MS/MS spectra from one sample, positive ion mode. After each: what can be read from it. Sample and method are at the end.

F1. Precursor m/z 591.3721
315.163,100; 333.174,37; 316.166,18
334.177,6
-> Candidate ion formulas, none certain: C34H55O6S+, score 0.21. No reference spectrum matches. Elutes at 472 s.

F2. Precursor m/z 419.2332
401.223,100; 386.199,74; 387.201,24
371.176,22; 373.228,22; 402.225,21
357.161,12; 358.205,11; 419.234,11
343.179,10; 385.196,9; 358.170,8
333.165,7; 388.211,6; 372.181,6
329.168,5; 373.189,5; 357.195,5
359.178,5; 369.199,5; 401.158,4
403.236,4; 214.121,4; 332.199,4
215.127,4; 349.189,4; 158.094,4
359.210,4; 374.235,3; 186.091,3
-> Likely formula C26H30N2O3 ([M+H]+, ion C26H31N2O3+). Elutes at 419 s.
Peak assignments: 419.234 C26H31N2O3+ (precursor); 401.223 C26H29N2O2+; 386.199 C25H26N2O2+•; 373.228 C25H29N2O+; 373.189 C24H25N2O2+; 371.176 C24H23N2O2+; 358.205 C24H26N2O+•; 357.195 C24H25N2O+; 357.161 C23H21N2O2+; 343.179 C23H23N2O+

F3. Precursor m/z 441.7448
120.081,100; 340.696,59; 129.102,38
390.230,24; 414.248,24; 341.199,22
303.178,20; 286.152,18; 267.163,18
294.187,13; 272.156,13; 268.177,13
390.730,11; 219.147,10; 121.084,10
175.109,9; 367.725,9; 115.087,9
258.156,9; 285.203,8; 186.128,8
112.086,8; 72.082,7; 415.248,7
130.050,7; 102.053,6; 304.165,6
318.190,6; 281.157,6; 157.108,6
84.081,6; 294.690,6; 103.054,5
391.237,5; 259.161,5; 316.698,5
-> Fragments with one fitting formula: 157.108 C6H13N4O+, 130.050 C5H8NO3+, 129.102 C6H13N2O+, 120.081 C8H10N+, 115.087 C5H11N2O+, 112.086 C5H10N3+, 103.054 C8H7+, 84.081 C5H10N+. No confident formula. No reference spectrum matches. Elutes at 224 s.

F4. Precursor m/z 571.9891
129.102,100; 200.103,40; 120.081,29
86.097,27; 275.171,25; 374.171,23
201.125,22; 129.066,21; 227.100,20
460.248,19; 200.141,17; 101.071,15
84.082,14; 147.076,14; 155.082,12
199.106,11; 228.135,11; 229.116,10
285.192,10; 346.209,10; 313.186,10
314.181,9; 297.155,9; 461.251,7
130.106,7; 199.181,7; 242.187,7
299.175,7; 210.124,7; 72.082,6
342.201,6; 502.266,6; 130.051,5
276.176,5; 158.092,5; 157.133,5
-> Fragments with one fitting formula: 120.081 C8H10N+, 101.071 C4H9N2O+, 86.097 C5H12N+. No confident formula. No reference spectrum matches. Elutes at 245 s.

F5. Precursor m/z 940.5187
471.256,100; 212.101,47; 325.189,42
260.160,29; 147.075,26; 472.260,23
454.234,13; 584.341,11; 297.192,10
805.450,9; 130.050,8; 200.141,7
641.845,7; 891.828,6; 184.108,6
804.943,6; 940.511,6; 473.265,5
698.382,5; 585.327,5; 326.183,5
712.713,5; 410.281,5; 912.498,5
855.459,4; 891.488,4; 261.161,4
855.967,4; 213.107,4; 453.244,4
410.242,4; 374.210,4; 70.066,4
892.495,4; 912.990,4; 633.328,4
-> Fragments with one fitting formula: 147.075 C5H11N2O3+, 130.050 C5H8NO3+. No confident formula. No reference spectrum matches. Elutes at 273 s.

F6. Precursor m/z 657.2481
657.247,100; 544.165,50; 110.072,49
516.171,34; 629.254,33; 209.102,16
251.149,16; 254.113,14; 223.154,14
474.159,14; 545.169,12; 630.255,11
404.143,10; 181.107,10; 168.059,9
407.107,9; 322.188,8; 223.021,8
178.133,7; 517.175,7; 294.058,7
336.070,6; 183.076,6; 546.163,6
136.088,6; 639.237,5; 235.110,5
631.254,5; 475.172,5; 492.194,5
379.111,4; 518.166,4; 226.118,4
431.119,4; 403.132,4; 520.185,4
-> Losses from the precursor: H2O to 639.237, CO to 629.254. No confident formula. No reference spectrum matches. Elutes at 206 s.

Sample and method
Source given for the study: food metagenome
Mass spectrometer: maXis
Method: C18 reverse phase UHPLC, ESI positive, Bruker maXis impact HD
Setting: solid material, frozen
Extract: ethanol-water (19:1)
Material: Trout_raw
Dataset: GFOP - Food - Beverage - Data set 1
